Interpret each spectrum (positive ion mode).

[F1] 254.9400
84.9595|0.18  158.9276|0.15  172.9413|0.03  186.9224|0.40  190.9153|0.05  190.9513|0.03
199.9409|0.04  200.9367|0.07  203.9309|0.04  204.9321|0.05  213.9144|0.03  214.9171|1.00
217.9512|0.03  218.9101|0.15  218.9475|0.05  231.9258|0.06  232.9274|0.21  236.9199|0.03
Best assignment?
Reads as inorganic or metal-containing ion. Estimated probability 0.80. RT 1.0 min.

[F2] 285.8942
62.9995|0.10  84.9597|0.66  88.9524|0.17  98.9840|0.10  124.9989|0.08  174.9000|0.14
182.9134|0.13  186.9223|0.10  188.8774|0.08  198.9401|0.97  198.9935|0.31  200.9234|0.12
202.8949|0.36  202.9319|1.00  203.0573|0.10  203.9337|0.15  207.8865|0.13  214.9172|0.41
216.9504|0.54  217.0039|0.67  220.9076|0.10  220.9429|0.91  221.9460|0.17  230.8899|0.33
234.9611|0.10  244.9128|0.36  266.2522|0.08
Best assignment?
Reads as inorganic or metal-containing ion. This scan alone may not settle the call. Estimated probability 0.76. RT 1.0 min.

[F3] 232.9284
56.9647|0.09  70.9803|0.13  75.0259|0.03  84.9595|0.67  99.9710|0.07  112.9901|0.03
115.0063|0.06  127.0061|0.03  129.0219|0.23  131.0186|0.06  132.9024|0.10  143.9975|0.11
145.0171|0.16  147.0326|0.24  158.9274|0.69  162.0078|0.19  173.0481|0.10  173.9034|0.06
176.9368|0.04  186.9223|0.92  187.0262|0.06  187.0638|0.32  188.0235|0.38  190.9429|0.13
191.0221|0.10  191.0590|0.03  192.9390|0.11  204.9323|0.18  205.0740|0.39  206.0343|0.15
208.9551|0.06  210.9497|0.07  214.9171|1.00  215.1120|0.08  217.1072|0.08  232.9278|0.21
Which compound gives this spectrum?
Reads as inorganic or metal-containing ion. Estimated probability 0.80. RT 1.0 min.

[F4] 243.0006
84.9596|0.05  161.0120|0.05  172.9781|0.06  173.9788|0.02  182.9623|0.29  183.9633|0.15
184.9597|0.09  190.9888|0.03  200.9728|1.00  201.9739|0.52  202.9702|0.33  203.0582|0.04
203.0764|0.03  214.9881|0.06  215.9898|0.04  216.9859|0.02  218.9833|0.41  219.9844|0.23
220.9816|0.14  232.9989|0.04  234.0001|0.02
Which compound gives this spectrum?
Reads as inorganic or metal-containing ion. Estimated probability 0.80. RT 1.0 min.

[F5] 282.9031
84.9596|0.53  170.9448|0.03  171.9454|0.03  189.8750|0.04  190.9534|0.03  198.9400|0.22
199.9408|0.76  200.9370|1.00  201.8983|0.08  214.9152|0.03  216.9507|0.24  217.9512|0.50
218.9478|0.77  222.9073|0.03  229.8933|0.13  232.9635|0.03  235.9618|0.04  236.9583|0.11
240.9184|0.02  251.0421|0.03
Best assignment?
Reads as inorganic or metal-containing ion. Estimated probability 0.80. RT 1.0 min.

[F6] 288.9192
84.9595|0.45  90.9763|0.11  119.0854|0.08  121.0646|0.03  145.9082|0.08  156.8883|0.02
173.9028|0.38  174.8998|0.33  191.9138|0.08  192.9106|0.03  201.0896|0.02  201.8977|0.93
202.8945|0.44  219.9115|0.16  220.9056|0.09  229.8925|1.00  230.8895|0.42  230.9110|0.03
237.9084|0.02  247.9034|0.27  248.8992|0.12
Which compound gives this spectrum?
Reads as inorganic or metal-containing ion. Estimated probability 0.80. RT 1.1 min.

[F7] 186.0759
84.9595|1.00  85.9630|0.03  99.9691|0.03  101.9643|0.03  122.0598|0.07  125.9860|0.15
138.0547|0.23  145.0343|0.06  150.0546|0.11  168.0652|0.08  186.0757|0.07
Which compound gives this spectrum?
Best ion formula, uncertain: C8H12NO4+. Much of the strong signal is not assigned to this ion. RT 1.1 min.

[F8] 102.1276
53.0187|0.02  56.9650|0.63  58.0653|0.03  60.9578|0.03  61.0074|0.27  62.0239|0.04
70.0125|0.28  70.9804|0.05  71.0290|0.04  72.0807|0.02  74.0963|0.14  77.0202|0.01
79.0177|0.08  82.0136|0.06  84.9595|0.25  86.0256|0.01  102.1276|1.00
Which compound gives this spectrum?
Composition C6H16N+; not identified further. Much of the strong signal is not assigned to this ion. RT 1.1 min.

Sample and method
Organisms in the study include: Bacteria, Fungi
Acquired on: Q Exactive Plus
Material: wood shavings extract
Method: reverse phase LC-MS/MS, Q Exactive Plus
Extract: 50% methanol soak
Dataset: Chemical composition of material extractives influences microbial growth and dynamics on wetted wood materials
Keywords: metabolomics, built environment, wood
Repository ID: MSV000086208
